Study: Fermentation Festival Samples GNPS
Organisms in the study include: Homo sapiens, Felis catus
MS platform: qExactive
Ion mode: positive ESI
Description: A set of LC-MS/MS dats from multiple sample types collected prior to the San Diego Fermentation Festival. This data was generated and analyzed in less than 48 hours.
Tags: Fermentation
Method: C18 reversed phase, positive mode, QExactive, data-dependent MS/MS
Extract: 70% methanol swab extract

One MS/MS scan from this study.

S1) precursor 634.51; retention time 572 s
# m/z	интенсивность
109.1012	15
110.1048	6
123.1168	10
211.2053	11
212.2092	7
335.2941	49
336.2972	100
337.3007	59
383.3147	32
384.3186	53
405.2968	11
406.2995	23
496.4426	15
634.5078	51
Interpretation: Small ions: 123.1168 C9H15+, 109.1012 C8H13+. Formula: undetermined. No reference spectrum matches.
